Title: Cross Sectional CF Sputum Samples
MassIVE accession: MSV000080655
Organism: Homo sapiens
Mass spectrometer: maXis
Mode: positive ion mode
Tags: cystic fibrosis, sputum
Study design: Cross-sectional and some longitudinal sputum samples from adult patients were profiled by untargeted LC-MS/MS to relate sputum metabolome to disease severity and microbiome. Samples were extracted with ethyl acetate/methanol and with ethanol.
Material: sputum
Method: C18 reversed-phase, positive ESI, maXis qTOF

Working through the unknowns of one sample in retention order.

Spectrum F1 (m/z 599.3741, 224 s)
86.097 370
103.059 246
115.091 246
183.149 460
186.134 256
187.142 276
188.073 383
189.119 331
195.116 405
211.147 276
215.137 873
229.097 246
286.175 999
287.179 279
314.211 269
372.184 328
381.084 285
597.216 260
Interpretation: Low-mass fragments fit 86.097 C5H12N+. Often a marker: 86.097 (leucine or isoleucine immonium); isomers are possible. No confident formula. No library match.

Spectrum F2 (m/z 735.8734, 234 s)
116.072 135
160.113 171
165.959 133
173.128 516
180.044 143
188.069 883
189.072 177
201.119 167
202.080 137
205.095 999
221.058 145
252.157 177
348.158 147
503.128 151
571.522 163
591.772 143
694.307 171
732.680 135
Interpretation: Low-mass fragments fit 160.113 C11H14N+. No confident formula. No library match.

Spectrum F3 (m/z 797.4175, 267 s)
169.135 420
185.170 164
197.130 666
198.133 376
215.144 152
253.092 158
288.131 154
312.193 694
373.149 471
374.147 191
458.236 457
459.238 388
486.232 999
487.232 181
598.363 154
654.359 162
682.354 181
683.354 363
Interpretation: Low-mass fragments fit 169.135 C9H17N2O+. No confident formula. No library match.

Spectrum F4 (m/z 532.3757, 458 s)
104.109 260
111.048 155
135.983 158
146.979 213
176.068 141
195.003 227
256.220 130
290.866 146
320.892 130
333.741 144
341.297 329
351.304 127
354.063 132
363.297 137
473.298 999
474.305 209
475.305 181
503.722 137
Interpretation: Likely formula C26H56NO6P ([M+Na]+, ion C26H56NNaO6P+). Class: Glycerophospholipids. This scan alone may not settle the call. (p = 0.91).
Assigned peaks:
- 195.003 C3H9NaO6P+
- 473.298 C23H47NaO6P+ (loss of C3H9N)

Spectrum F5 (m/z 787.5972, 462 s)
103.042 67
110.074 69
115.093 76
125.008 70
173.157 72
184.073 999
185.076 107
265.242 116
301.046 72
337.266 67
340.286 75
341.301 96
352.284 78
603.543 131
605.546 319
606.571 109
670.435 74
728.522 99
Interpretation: Ion formula probably C43H84N2O8P+.
Assigned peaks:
- 184.073 C5H15NO4P+
- 340.286 C20H38NO3+
- 352.284 C21H38NO3+
- 728.522 C40H75NO8P+ (loss of C3H9N)
